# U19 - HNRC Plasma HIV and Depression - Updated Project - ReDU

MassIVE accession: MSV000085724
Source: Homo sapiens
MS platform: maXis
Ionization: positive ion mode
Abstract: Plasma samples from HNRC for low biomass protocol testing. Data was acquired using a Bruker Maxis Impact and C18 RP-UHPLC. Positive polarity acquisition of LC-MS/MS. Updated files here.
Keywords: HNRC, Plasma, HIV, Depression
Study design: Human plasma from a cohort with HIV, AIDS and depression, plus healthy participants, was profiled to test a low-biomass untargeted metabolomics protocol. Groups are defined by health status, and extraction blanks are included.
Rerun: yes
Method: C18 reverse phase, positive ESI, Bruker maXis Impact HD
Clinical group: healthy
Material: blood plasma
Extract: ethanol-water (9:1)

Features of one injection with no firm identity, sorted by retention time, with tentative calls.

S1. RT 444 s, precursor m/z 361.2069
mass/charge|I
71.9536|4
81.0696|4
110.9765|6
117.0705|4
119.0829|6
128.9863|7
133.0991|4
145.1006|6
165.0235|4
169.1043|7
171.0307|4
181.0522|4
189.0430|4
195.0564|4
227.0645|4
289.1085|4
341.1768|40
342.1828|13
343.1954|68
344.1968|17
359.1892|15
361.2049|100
Losses from the precursor: H2O to 343.1954. Fragments with one fitting formula: 117.0705 C9H9+, 81.0696 C6H9+.

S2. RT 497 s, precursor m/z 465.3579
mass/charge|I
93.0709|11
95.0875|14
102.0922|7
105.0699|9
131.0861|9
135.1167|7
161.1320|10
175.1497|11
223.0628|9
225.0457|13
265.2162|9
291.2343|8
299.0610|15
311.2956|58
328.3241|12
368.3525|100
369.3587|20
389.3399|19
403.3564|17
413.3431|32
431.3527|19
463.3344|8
Reads as siloxane background ion. This scan alone may not settle the call. Estimated probability 0.88.

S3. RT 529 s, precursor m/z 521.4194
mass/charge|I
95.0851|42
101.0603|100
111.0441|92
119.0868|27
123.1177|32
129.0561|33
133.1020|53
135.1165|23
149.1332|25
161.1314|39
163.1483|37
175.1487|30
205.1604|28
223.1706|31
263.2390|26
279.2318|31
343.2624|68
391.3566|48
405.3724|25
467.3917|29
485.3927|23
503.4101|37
Losses from the precursor: H2O to 503.4101. Fragments with one fitting formula: 163.1483 C12H19+, 149.1332 C11H17+, 133.1020 C10H13+, 123.1177 C9H15+, 111.0441 C6H7O2+, 101.0603 C5H9O2+.

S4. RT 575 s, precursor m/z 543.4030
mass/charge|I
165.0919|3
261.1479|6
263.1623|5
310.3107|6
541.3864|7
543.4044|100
Ion formula probably C32H56NaO5+.

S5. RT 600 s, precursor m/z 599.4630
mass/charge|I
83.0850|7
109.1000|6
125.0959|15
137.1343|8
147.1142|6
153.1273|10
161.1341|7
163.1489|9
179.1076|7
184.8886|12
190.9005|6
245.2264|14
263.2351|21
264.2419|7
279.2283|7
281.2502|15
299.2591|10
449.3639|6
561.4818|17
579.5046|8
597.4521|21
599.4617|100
Fragments with one fitting formula: 163.1489 C12H19+.
